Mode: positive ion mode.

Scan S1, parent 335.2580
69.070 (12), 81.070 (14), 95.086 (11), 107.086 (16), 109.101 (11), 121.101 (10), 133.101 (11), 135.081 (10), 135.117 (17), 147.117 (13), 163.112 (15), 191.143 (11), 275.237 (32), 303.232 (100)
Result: C21H35O3+; most likely C21H34O3 as [M+H]+. No structure assigned. Observed at 10.7 min.

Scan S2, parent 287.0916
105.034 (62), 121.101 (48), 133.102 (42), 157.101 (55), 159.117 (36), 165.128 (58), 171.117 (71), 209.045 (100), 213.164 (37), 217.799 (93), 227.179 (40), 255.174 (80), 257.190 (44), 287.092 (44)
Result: Precursor loses C6H6 to 209.045. By mass alone: 157.101 C12H13+, 133.102 C10H13+. Observed at 9.3 min.

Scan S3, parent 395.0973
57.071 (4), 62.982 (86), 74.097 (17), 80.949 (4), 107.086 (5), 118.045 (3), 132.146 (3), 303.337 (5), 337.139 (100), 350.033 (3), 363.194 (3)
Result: By mass alone: 107.086 C8H11+, 74.097 C4H12N+. Observed at 10.1 min.

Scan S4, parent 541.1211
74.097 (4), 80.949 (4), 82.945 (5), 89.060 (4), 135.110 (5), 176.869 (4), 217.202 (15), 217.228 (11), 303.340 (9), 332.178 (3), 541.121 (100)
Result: By mass alone: 89.060 C4H9O2+, 74.097 C4H12N+. Observed at 13.1 min.

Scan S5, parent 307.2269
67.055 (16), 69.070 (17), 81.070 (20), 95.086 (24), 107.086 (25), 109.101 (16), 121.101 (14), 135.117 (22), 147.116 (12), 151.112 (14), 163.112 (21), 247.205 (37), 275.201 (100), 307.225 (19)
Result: C19H31O3+; most likely C19H30O3 as [M+H]+. No structure assigned. Observed at 10.3 min.
Fragment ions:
67.055 C5H7+
69.070 C5H9+
81.070 C6H9+
95.086 C7H11+
107.086 C8H11+
109.101 C8H13+ (C11H18O3 lost)
121.101 C9H13+ (C10H18O3 lost)
135.117 C10H15+ (C9H16O3 lost)
147.116 C11H15+ (C8H16O3 lost)
151.112 C10H15O+ (C9H16O2 lost)
163.112 C11H15O+ (C8H16O2 lost)
307.225 C19H31O3+ precursor

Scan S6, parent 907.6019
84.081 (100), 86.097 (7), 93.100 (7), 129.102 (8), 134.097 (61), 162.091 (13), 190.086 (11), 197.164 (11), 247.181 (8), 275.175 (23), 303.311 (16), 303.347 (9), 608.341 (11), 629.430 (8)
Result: By mass alone: 134.097 C9H12N+, 84.081 C5H10N+. Observed at 9.7 min.

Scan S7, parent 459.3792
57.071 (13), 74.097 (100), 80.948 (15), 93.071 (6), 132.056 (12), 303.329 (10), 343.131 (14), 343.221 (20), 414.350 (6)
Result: Candidate ion formulas, none certain: C25H51N2O5+ (score 0.50, explains 43%). Assuming C25H51N2O5+: peaks explained: 93.071 C7H9+, 74.097 C4H12N+, 57.071 C4H9+. Observed at 10.6 min.

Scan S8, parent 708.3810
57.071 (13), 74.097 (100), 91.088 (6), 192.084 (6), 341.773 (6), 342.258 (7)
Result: By mass alone: 74.097 C4H12N+, 57.071 C4H9+. Observed at 9.3 min.

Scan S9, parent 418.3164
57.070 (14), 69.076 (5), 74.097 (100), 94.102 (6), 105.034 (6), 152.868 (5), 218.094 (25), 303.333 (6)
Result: Ion formula probably C22H44NO6+. Observed at 10.1 min.
Fragment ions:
57.070 C4H9+
74.097 C4H12N+
105.034 C7H5O+

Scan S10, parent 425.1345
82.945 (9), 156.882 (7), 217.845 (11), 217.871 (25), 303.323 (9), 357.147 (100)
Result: Candidate ion formulas, none certain: C22H21N2O7+ (score 0.17, explains 37%). Observed at 13.3 min.

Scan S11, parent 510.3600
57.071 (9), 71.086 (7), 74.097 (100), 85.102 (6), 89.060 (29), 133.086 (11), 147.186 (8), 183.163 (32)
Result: By mass alone: 133.086 C6H13O3+, 89.060 C4H9O2+, 85.102 C6H13+, 74.097 C4H12N+, 71.086 C5H11+. Observed at 11.1 min.

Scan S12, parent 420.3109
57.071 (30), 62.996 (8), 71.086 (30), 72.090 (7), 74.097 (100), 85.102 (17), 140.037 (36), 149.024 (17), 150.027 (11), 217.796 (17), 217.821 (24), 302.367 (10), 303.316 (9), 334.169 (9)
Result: Ion formula probably C25H42NO4+. This spectrum alone may not be enough to confirm it. Observed at 10.3 min.
Fragment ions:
57.071 C4H9+
71.086 C5H11+
74.097 C4H12N+
85.102 C6H13+
149.024 C8H5O3+

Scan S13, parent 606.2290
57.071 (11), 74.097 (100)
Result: By mass alone: 74.097 C4H12N+, 57.071 C4H9+. Observed at 9.8 min.

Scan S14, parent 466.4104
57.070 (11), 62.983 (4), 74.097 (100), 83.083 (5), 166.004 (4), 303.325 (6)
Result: By mass alone: 74.097 C4H12N+, 57.070 C4H9+. Observed at 10.3 min.

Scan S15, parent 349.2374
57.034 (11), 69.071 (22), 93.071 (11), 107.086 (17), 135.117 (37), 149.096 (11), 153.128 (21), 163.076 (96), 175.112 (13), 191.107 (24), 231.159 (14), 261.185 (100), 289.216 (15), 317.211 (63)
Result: C21H33O4+; most likely C21H32O4 as [M+H]+. No structure assigned. Observed at 10.9 min.
Fragment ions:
57.034 C3H5O+
69.071 C5H9+
93.071 C7H9+
107.086 C8H11+
135.117 C10H15+
149.096 C10H13O+
153.128 C10H17O+ (C11H16O3 lost)
163.076 C10H11O2+ (C11H22O2 lost)
175.112 C12H15O+ (C9H18O3 lost)
191.107 C12H15O2+ (C9H18O2 lost)
231.159 C12H23O4+ (C9H10 lost)
261.185 C17H25O2+ (C4H8O2 lost)
317.211 C20H29O3+ (CH4O lost)

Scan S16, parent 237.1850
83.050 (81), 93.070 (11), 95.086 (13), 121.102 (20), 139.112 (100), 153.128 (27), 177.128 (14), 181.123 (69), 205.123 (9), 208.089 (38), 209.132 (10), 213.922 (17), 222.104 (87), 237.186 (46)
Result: C15H25O2+; most likely C15H24O2 as [M+H]+. No structure assigned. Observed at 9.3 min.
Fragment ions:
83.050 C5H7O+ (C10H18O lost)
93.070 C7H9+ (C8H16O2 lost)
95.086 C7H11+ (C8H14O2 lost)
121.102 C9H13+ (C6H12O2 lost)
139.112 C9H15O+ (C6H10O lost)
153.128 C10H17O+ (C5H8O lost)
177.128 C12H17O+ (C3H8O lost)
181.123 C11H17O2+ (C4H8 lost)
237.186 C15H25O2+ precursor

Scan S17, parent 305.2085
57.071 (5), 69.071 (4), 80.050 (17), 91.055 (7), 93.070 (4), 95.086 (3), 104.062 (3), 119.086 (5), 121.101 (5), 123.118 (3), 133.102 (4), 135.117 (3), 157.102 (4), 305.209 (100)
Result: Ion formula C17H30NaO3+; adduct and structure open. This ion alone may not settle the call. Observed at 10.5 min.
Fragment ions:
57.071 C4H9+
69.071 C5H9+
91.055 C7H7+
93.070 C7H9+
95.086 C7H11+
104.062 C8H8+•
119.086 C9H11+ (C8H19NaO3 lost)
121.101 C9H13+ (C8H17NaO3 lost)
123.118 C9H15+ (C8H15NaO3 lost)
133.102 C10H13+ (C7H17NaO3 lost)
135.117 C10H15+ (C7H15NaO3 lost)
157.102 C12H13+ (C5H17NaO3 lost)
305.209 C17H30NaO3+ precursor

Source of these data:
Instrument: Q Exactive HF
Study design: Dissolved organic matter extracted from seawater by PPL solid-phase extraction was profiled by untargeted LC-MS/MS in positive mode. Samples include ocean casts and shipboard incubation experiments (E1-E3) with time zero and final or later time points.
Method: LC-MS/MS positive mode, Q Exactive HF
Run type: blank
Dataset: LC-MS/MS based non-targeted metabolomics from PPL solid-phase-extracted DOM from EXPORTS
